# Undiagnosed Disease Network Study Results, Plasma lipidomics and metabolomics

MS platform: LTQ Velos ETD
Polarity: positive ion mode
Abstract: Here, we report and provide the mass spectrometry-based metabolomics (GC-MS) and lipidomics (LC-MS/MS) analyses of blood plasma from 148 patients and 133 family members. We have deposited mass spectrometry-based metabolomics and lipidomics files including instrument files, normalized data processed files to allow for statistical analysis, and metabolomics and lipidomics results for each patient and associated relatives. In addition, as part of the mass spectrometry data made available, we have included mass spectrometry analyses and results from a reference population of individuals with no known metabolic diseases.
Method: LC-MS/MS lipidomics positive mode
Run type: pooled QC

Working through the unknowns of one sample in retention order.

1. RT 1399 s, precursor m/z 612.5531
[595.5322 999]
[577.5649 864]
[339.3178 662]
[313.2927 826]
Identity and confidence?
Tentative composition C37H74NO5+. This scan alone may not settle the call. Some main peaks are unassigned, so the spectrum may be mixed.

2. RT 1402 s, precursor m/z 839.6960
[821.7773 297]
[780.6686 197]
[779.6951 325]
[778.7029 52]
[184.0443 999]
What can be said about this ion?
Ion formula C49H96N2O6P+; adduct and structure open. This scan alone may not settle the call.

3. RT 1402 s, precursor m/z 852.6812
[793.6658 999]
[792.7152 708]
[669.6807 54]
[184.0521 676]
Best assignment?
A weak lead: PC O-42:4, C50H94NO7P, [M+H]+. This scan alone may not settle the call. Estimated probability 0.69.
Assigned peaks: 793.6658 C48H92NO5P+•

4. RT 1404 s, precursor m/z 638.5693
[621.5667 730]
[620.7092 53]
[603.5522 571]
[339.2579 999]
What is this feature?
Ion formula C39H76NO5+; adduct and structure open. This scan alone may not settle the call.

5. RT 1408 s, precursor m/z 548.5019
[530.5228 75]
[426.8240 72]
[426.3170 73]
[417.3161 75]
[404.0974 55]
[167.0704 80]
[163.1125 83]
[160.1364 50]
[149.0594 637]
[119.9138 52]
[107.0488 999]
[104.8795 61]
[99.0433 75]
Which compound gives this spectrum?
Likely Irganox 1076, CCCCCCCCCCCCCCCCCCOC(=O)CCc1cc(C(C)(C)C)c(O)c(C(C)(C)C)c1 or a close isomer (C35H62O3, [M+NH4]+). Class: Fatty Acyls. Estimated probability 0.77.
Assigned peaks: 99.0433 C5H7O2+; 107.0488 C7H7O+; 149.0594 C9H9O2+; 167.0704 C9H11O3+
Ranked candidates for C35H62O3 [M+NH4]+: Irganox 1076, CCCCCCCCCCCCCCCCCCOC(=O)CCc1cc(C(C)(C)C)c(O)c(C(C)(C)C)c1: 0.39; docosyl 3-(3-tert-butyl-4-hydroxyphenyl)propanoate, CCCCCCCCCCCCCCCCCCCCCCOC(=O)CCc1ccc(O)c(C(C)(C)C)c1: 0.13; hexacosyl 3-(4-hydroxyphenyl)propanoate, CCCCCCCCCCCCCCCCCCCCCCCCCCOC(=O)CCc1ccc(O)cc1: 0.07; CCCCCCCCCCCCCCC(CCC)OC(=O)CCc1cc(C(C)(C)C)c(O)c(C(C)(C)C)c1: 0.04; CCCCCCCCCCCC(CCCCCC)OC(=O)CCc1cc(C(C)(C)C)c(O)c(C(C)(C)C)c1: 0.04; other: 0.33

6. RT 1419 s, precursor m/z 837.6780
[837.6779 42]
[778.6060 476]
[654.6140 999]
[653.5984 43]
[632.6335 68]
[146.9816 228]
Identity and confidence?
Probably SM 42:1;O2, C47H95N2O6P, as [M+Na]+. Estimated probability 0.83.
Assigned peaks: 146.9816 C2H5NaO4P+; 632.6335 C42H82NO2+; 778.6060 C44H86NNaO6P+; 837.6779 C47H95N2NaO6P+ (precursor)

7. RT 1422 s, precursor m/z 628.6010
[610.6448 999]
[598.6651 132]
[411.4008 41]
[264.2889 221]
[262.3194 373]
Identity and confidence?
Ion formula C42H78NO2+; adduct and structure open. This scan alone may not settle the call. Some main peaks are unassigned, so the spectrum may be mixed.

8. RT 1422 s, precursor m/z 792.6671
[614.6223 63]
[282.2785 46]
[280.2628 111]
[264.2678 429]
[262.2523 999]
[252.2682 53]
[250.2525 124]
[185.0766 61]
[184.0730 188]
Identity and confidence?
A weak lead: HexCer 42:2;O2, C48H91NO8, [M+H-H2O]+. Estimated probability 0.61.
Assigned peaks: 184.0730 C9H12O4+•; 250.2525 C17H32N+; 252.2682 C17H34N+; 262.2523 C18H32N+; 264.2678 C18H34N+; 280.2628 C18H34NO+; 282.2785 C18H36NO+; 614.6223 C42H80NO+

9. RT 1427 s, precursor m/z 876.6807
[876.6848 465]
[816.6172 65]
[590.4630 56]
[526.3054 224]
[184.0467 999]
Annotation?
Tentative composition C52H95NO7P+. This scan alone may not settle the call.

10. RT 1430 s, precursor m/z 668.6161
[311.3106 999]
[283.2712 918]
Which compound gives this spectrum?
Tentative composition C41H82NO5+. This scan alone may not settle the call. Some main peaks are unassigned, so the spectrum may be mixed.

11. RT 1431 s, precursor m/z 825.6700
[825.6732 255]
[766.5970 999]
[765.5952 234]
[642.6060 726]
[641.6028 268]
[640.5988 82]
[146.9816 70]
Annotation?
A weak lead: SM 41:1;O2, C46H93N2O6P, [M+Na]+. What was isolated is the M+2 isotope of that ion. Estimated probability 0.50.

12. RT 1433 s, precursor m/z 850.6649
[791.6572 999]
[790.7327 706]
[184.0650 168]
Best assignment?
Tentative composition C50H93NO7P+. This scan alone may not settle the call.

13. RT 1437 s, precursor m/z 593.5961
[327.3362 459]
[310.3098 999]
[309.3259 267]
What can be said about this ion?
Likely CCCCCCCCCCCCCCCCCC(=O)NCCNC(=O)CCCCCCCCCCCCCCCCC or a close isomer (C38H76N2O2, [M+H]+). Class: Fatty Acyls. Estimated probability 0.75.
Assigned peaks: 309.3259 C20H41N2+; 310.3098 C20H40NO+; 327.3362 C20H43N2O+
Ranked candidates for C38H76N2O2 [M+H]+: CCCCCCCCCCCCCCCCCC(=O)NCCNC(=O)CCCCCCCCCCCCCCCCC: 0.75; other: 0.25

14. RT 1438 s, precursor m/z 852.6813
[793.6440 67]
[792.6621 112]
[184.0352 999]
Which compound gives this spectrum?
Tentative composition C50H95NO7P+. This scan alone may not settle the call.

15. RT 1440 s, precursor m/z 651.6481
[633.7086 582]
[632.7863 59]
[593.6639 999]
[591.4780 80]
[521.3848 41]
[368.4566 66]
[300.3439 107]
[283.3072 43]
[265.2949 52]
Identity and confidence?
Likely inorganic or metal-containing ion. This scan alone may not settle the call. Estimated probability 0.78.

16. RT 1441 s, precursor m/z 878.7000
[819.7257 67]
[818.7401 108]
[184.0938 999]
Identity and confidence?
Tentative composition C52H97NO7P+. This scan alone may not settle the call.
